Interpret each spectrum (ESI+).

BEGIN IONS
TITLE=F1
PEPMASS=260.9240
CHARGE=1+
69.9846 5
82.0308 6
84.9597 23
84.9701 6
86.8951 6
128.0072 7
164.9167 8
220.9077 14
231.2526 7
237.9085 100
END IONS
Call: Reads as inorganic or metal-containing ion. This scan alone may not settle the call. Confidence 0.78. Observed at 12.3 min.

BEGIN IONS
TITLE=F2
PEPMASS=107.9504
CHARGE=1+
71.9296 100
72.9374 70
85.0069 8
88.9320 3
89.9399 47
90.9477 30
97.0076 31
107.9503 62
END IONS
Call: Reads as inorganic or metal-containing ion. Confidence 0.80. Observed at 12.4 min.

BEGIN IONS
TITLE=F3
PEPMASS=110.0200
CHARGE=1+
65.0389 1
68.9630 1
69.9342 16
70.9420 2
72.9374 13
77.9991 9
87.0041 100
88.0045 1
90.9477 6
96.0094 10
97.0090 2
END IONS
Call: Likely magnesium adduct ion: MgC2H4N3O+. This scan alone may not settle the call. Confidence 0.90. Observed at 12.4 min.

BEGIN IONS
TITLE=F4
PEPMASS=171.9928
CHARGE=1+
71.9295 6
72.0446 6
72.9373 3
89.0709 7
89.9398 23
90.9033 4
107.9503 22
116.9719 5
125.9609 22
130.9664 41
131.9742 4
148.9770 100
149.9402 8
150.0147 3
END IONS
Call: Reads as inorganic or metal-containing ion. Confidence 0.80. Observed at 12.4 min.

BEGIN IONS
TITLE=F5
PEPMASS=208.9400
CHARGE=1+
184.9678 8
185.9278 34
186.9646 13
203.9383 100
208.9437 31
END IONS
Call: Reads as inorganic or metal-containing ion. Confidence 0.80. Observed at 12.4 min.

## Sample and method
Source: Rattus
MS platform: Q Exactive
Study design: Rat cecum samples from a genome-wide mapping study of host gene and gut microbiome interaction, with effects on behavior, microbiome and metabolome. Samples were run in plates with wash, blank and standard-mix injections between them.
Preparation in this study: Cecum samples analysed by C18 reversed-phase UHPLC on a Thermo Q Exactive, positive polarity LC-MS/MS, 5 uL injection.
Material: cecum
Method: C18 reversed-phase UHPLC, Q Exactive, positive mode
Dataset: SEED - Rat Cecum
Accession: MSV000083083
